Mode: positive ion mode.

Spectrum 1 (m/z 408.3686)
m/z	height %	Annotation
101.0599	12	C5H9O2+
109.0648	6	C7H9O+
109.1013	4	C8H13+
111.0806	10	C7H11O+
113.0598	12	C6H9O2+
115.0754	9	C6H11O2+
121.1014	6	C9H13+
123.0415	4
123.0805	17	C8H11O+
125.0598	5	C7H9O2+
131.0704	5	C6H11O3+
133.0860	37
137.0961	4	C9H13O+
151.0967	5	C6H15O4+
153.0911	5	C9H13O2+
169.0859	4
177.1120	6
195.1229	100	C8H19O5+
196.1262	4
237.1106	5
239.1487	4
408.3629	23
ID: Tentatively 2-[2-[2-(2-tetradecoxyethoxy)ethoxy]ethoxy]ethanol, CCCCCCCCCCCCCCOCCOCCOCCOCCO or a related isomer (C22H46O5, [M+NH4]+). Elutes at 7.8 min.
Structure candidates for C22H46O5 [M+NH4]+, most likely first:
- 2-[2-[2-(2-tetradecoxyethoxy)ethoxy]ethoxy]ethanol, CCCCCCCCCCCCCCOCCOCCOCCOCCO (0.67)
- other (0.33)

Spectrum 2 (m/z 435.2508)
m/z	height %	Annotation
101.0598	12	C5H9O2+
109.0650	11	C7H9O+
109.1014	13	C8H13+
111.0805	12	C7H11O+
113.0599	17	C6H9O2+
115.0755	13	C6H11O2+
123.0803	26	C8H11O+
123.1171	8	C9H15+
125.0596	10	C7H9O2+
127.1120	7	C8H15O+
137.0000	49	C3H6O4P+
137.0961	9	C9H13O+
137.1324	8	C10H17+
141.0913	6	C8H13O2+
155.0105	75	C3H8O5P+
157.0860	8	C8H13O3+
169.0859	9	C9H13O3+
193.0261	17	C6H10O5P+
211.0368	17	C6H12O6P+
299.2583	100	C18H35O3+
300.2618	10
435.2514	52	C21H40O7P+ precursor
ID: Ion formula probably C21H40O7P+. This ion alone may not settle the call. Elutes at 7.3 min.

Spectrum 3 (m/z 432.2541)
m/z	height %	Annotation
105.0699	18	C8H9+
107.0857	16	C8H11+
119.0856	69	C9H11+
123.0806	21	C8H11O+
131.0857	17	C10H11+
135.0806	20	C9H11O+
136.1123	14	C9H14N+
143.0856	12	C11H11+
145.1013	21	C11H13+
147.1171	12	C11H15+
157.1017	20	C12H13+
159.1170	13	C12H15+
169.1013	14	C13H13+
171.1168	18	C13H15+
180.1022	13	C10H14NO2+
182.1177	85	C10H16NO2+
195.1170	14	C15H15+
209.1326	30	C16H17+
223.1484	49	C17H19+
251.1433	36	C18H19O+
260.1285	13	C15H18NO3+
432.2534	100	C28H34NO3+ precursor
ID: Ion formula probably C28H34NO3+. Elutes at 6.6 min.

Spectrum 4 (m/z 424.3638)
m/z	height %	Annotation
101.0599	2
109.1012	3
113.0599	2
121.1014	2
123.0417	5
123.0806	5	C8H11O+
133.0860	95
134.0893	2
137.0574	4
151.0967	7	C6H15O4+
177.1124	16
181.0833	2
195.1229	7	C8H19O5+
209.0788	2
237.1100	4
239.1492	100	C10H23O6+
240.1527	8
295.1525	4
ID: [M+NH4]+ of C22H46O6; probably Laureth-5, CCCCCCCCCCCCOCCOCCOCCOCCOCCO or a near isomer. Likely class: Organooxygen compounds. Elutes at 7.8 min.
Structure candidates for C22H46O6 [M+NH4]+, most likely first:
- Laureth-5, CCCCCCCCCCCCOCCOCCOCCOCCOCCO (0.44)
- CCCCCCCCCCC(C)OCCOCCOCCOCCOCCO (0.17)
- CCCCCCCCCC(CC)OCCOCCOCCOCCOCCO (0.04)
- CCCCCCCC(CCCC)OCCOCCOCCOCCOCCO (0.03)
- other (0.32)

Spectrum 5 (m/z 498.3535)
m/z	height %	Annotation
102.0550	22	C4H8NO2+
115.0867	100	C5H11N2O+
116.0901	3
123.0416	2
123.0805	2
130.0500	3
137.0575	2
226.1186	5	C10H16N3O3+
237.2215	6	C16H29O+
254.2481	21	C16H32NO+
272.2589	3
356.2799	9	C20H38NO4+
384.2756	2
ID: Likely formula C26H47N3O6 ([M+H]+, ion C26H48N3O6+). Elutes at 7.1 min.
Structure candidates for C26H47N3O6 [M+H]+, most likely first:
- CCCCCCCCCCCCCC(O)CC(=O)NC(CCC(=O)O)C(=O)N1CCCC1C(N)=O (in silico) (0.20)
- other (0.80)

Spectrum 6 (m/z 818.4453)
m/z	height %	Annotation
120.0808	19
201.1234	5	C9H17N2O3+
204.1021	7	C12H14NO2+
231.1130	15	C13H15N2O2+
233.1649	10	C14H21N2O+
254.1496	5	C12H20N3O3+
303.1703	13	C17H23N2O3+
317.1864	72	C18H25N2O3+
318.1898	9
330.1816	8	C18H24N3O3+
344.1972	100	C19H26N3O3+
345.2007	12
401.2203	5
415.2701	5
464.2557	11
514.3021	6
533.2762	5
547.2925	18
548.2958	4
615.3500	6	C31H47N6O7+
618.3657	4
646.3588	4
ID: Likely formula C43H59N7O9 ([M+H]+, ion C43H60N7O9+). Likely class: Carboxylic acids and derivatives. Elutes at 6.9 min.

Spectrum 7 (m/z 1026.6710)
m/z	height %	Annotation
199.1805	12	C11H23N2O+
201.1234	7	C9H17N2O3+
227.1756	31	C12H23N2O2+
229.1187	7	C10H17N2O4+
245.1864	9	C12H25N2O3+
314.2324	5	C17H32NO4+
324.2170	6	C18H30NO4+
326.2441	7	C17H32N3O3+
328.1868	15	C15H26N3O5+
342.2036	8
342.2277	73	C18H32NO5+
343.2310	7
395.2654	7
437.3015	7
441.2713	40
455.3120	100
456.3158	13
459.2812	5
554.3550	7
568.3966	29
569.4006	6
685.4503	16
ID: Tentatively CC(C)CCCCCCCC(O)CC(=O)NC(CCC(=O)O)C(=O)NC(CC(C)C)C(=O)NC(CC(C)C)C(=O)NC(C(=O)NC(CC(=O)O)C(=O)NC(CC(C)C)C(=O)NC(CC(C)C)C(=O)O)C(C)C or a related isomer (C51H91N7O14, [M+H]+). Likely class: Carboxylic acids and derivatives. Elutes at 7.7 min.
Structure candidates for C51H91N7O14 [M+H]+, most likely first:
- CC(C)CCCCCCCC(O)CC(=O)NC(CCC(=O)O)C(=O)NC(CC(C)C)C(=O)NC(CC(C)C)C(=O)NC(C(=O)NC(CC(=O)O)C(=O)NC(CC(C)C)C(=O)NC(CC(C)C)C(=O)O)C(C)C (0.31)
- other (0.69)

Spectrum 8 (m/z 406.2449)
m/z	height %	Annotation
101.0598	5	C5H9O2+
109.0647	4	C7H9O+
109.1012	5	C8H13+
111.0805	8	C7H11O+
113.0597	9	C6H9O2+
115.0754	5	C6H11O2+
120.0809	54
121.1012	6	C9H13+
123.0805	12	C8H11O+
123.1168	4	C9H15+
139.0754	4	C8H11O2+
166.0864	100	C9H12NO2+
167.0897	8
169.0860	9	C9H13O3+
179.1066	3
183.1024	3
247.0964	3
321.1644	3
342.2800	4
365.8214	3
385.0288	3
406.2441	6	C19H36NO8+ precursor
ID: Ion formula probably C19H36NO8+. This scan alone may not settle the call. Elutes at 7.1 min.

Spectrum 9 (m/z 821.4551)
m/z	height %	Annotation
120.0808	20
231.1129	13	C13H15N2O2+
233.1653	6	C14H21N2O+
299.2581	9	C18H35O3+
300.2621	4
302.1870	5	C17H24N3O2+
303.1706	100	C17H23N2O3+
304.1740	11
330.1808	15	C18H24N3O3+
344.1973	72	C19H26N3O3+
345.2004	10
355.1991	8
401.2188	6
443.2648	6
450.2390	19
502.2658	5	C25H36N5O6+
514.3036	8	C27H40N5O5+
533.2758	50
534.2791	12
604.3495	5
615.3535	11
632.3422	12
ID: Tentatively CC=C1NC(=O)C(C)NC(=O)C(C(C)C)NC(=O)C(NC(=O)C(Cc2ccccc2)NC(=O)C(CC(C)C)NC(=O)C(Cc2ccccc2)NC(C)=O)C(C)OC1=O or a related isomer (C42H57N7O9, [M+NH4]+). Elutes at 6.6 min.
Structure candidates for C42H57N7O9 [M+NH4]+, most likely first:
- CC=C1NC(=O)C(C)NC(=O)C(C(C)C)NC(=O)C(NC(=O)C(Cc2ccccc2)NC(=O)C(CC(C)C)NC(=O)C(Cc2ccccc2)NC(C)=O)C(C)OC1=O (0.31)
- other (0.69)

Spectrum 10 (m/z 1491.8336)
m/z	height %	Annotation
115.0869	9	C5H11N2O+
226.1187	15	C10H16N3O3+
389.1829	8
620.3111	8
895.4232	11
966.4879	17
976.4824	10
977.4617	13
994.4894	39
995.4944	7
1090.5640	6
1108.5709	23
1109.5757	10
1144.6631	7
1392.7673	14	C69H106N11O19+
1456.8080	12
1463.8488	16
1464.8485	10
1473.8250	12	C74H113N12O19+
1474.8138	16	C74H112N11O20+
1475.8051	7	C73H111N12O20+
1491.8359	100	C74H115N12O20+ precursor
ID: Tentatively Plipastatin B 1, CCCCCCCCCCCCCC(O)CC(=O)NC(CCC(=O)O)C(=O)NC(CCCN)C(=O)NC1Cc2ccc(cc2)OC(=O)C(C(C)CC)NC(=O)C(Cc2ccc(O)cc2)NC(=O)C(CCC(N)=O)NC(=O)C2CCCN2C(=O)C(C(C)C)NC(=O)C(CCC(=O)O)NC(=O)C(C(C)O)NC1=O or a related isomer (C74H114N12O20, [M+H]+). Likely class: Peptidomimetics. Elutes at 6.9 min.

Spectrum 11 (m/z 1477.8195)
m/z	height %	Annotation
115.0867	30	C5H11N2O+
226.1189	45	C10H16N3O3+
389.1819	24
620.3083	25
921.4401	11
931.4268	12
938.4653	17
948.4457	18
949.4368	30
950.4356	22
966.4578	59
967.4598	40
1063.5132	18
1080.5354	38
1081.5411	29
1443.7909	13	C73H109N11O19+•
1449.8246	13	C72H113N12O19+
1450.8282	19
1459.8090	26	C73H111N12O19+
1460.8063	45
1461.8140	12
1477.8217	100	C73H113N12O20+ precursor
ID: Likely formula C73H112N12O20 ([M+H]+, ion C73H113N12O20+). Likely class: Peptidomimetics. Elutes at 6.9 min.
Structure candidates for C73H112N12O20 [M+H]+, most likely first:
- CCC(C)CCCCCCCCCCC(O)CC(=O)NC(CCC(=O)O)C(=O)NC(CCCN)C(=O)NC1Cc2ccc(cc2)OC(=O)C(C(C)CC)NC(=O)C(Cc2ccc(O)cc2)NC(=O)C(CCC(N)=O)NC(=O)C2CCCN2C(=O)C(C)NC(=O)C(CCC(=O)O)NC(=O)C(C(C)O)NC1=O (0.29)
- SNA-60-367-4, CCC1NC(=O)C(CCC(=O)O)NC(=O)C(C(C)O)NC(=O)C(NC(=O)C(CCCN)NC(=O)C(CCC(=O)O)NC(=O)CC(O)CCCCCCCCCCC(C)C)Cc2ccc(cc2)OC(=O)C(C(C)CC)NC(=O)C(Cc2ccc(O)cc2)NC(=O)C(CCC(N)=O)NC(=O)C2CCCN2C1=O (0.10)
- CCCCCCCCCCCC(C)CCC(O)C(=O)NC(CCC(=O)O)C(=O)NC(CCCN)C(=O)NC1Cc2ccc(cc2)OC(=O)C(C(C)CC)NC(=O)C(Cc2ccc(O)cc2)NC(=O)C(CCC(N)=O)NC(=O)C2CCCN2C(=O)C(C)NC(=O)C(CCC(=O)O)NC(=O)C(C(C)O)NC1=O (0.04)
- CCCCCCCCCCCCCCC(O)CC(=O)NC(CCC(=O)O)C(=O)NC(CCCN)C(=O)NC1Cc2ccc(cc2)OC(=O)C(C(C)CC)NC(=O)C(Cc2ccc(O)cc2)NC(=O)C(CCC(N)=O)NC(=O)C2CCCN2C(=O)C(C)NC(=O)C(CCC(=O)O)NC(=O)C(C(C)O)NC1=O (0.03)
- other (0.54)

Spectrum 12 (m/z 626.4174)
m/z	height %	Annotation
119.0855	14	C9H11+
121.1015	12	C9H13+
122.0602	21	C7H8NO+
136.1122	15	C9H14N+
145.1012	32	C11H13+
147.1170	13	C11H15+
164.1072	12	C10H14NO+
171.1169	20	C13H15+
182.1178	100	C10H16NO2+
209.1328	20	C16H17+
223.1482	38	C17H19+
226.0819	22	C9H12N3O4+
233.1328	14	C18H17+
234.1128	28	C13H16NO3+
251.1434	67	C18H19O+
260.1286	16	C15H18NO3+
268.0926	40	C11H14N3O5+
314.1754	11	C19H24NO3+
382.2381	13	C24H32NO3+
432.2541	48
433.2573	13
449.2799	34	C28H37N2O3+
ID: Ion formula probably C36H56N3O6+. Elutes at 6.7 min.

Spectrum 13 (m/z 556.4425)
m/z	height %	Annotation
123.0418	2
123.0805	3
131.0703	3
133.0860	100	C6H13O3+
134.0893	5
177.1123	31	C8H17O4+
221.1385	5	C10H21O5+
239.1489	3
283.1752	6	C12H27O7+
327.2015	4
371.2280	19	C16H35O9+
372.2315	3
ID: Tentatively Octaethylene glycol monododecyl ether, CCCCCCCCCCCCOCCOCCOCCOCCOCCOCCOCCOCCO or a related isomer (C28H58O9, [M+NH4]+). Likely class: Organooxygen compounds. Elutes at 7.8 min.
Structure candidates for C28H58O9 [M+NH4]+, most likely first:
- Octaethylene glycol monododecyl ether, CCCCCCCCCCCCOCCOCCOCCOCCOCCOCCOCCOCCO (0.68)
- other (0.32)

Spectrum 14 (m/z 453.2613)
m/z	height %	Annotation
109.1013	4	C8H13+
111.1168	3
123.1169	4
136.9999	3
137.1327	2
155.0105	30	C3H8O5P+
299.2583	100	C18H35O3+
300.2617	13
313.2740	3
435.2512	7	C21H40O7P+
ID: Likely the lipid LPG 15:0 (C21H43O9P, [M+H-H2O]+). Elutes at 7.2 min.

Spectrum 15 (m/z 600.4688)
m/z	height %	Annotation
113.0597	2
123.0805	2
131.0702	3
133.0860	100	C6H13O3+
134.0892	5
175.0966	2
177.1122	31	C8H17O4+
178.1157	2
221.1387	5	C10H21O5+
283.1751	3
327.2018	3
371.2273	3
415.2542	14	C18H39O10+
416.2583	2
ID: [M+NH4]+ of C30H62O10; probably Polidocanol, CCCCCCCCCCCCOCCOCCOCCOCCOCCOCCOCCOCCOCCO or a near isomer. Likely class: Organooxygen compounds. Elutes at 7.7 min.
Structure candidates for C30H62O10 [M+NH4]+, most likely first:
- Polidocanol, CCCCCCCCCCCCOCCOCCOCCOCCOCCOCCOCCOCCOCCO (0.76)
- other (0.24)

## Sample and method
Source: Roseateles sp. YR242
Instrument: Q Exactive
Run details: extract: methanol-water (1:1); strain: Roseateles sp. YR242; medium: R2A; material: culture supernatant; method: C18 reverse phase, positive mode, Q Exactive
Project: Populus trees 153 microbial isolates
